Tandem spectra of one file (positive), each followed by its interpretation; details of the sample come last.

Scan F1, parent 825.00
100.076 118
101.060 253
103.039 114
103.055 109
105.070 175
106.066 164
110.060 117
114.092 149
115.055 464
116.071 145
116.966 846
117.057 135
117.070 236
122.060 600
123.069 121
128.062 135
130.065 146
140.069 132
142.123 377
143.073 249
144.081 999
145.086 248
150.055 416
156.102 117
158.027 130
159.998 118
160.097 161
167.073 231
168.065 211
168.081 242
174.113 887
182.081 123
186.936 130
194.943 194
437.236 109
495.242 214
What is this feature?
By mass alone: 174.113 C8H16NO3+, 144.081 C10H10N+, 122.060 C7H8NO+. tR 3.8 min.

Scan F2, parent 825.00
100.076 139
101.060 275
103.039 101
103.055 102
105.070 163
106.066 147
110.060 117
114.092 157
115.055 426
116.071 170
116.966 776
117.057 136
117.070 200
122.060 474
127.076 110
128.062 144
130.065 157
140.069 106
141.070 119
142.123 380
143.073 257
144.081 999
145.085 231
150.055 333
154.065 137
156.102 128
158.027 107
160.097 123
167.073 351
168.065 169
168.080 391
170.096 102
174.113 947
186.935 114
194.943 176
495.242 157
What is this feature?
By mass alone: 174.113 C8H16NO3+, 144.081 C10H10N+, 122.060 C7H8NO+. tR 3.8 min.

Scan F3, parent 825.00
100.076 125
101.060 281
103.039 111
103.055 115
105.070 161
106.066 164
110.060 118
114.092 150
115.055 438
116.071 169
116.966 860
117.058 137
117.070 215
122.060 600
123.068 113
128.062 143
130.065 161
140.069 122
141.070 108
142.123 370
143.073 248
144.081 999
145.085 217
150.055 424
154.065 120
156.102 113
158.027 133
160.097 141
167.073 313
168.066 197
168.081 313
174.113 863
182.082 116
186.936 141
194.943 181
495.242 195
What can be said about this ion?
By mass alone: 174.113 C8H16NO3+, 144.081 C10H10N+, 122.060 C7H8NO+. tR 3.8 min.

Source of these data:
Mass spectrometer: Q Exactive HF
Preparation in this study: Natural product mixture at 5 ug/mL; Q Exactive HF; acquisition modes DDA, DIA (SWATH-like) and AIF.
Dose: 5 ug/mL
Method: all-ion fragmentation (AIF), Q Exactive HF
Run type: standard
Material: mixture of natural product standards
Project: DDA, DIA and AIF comparison of a mixture of Natural Products.
MassIVE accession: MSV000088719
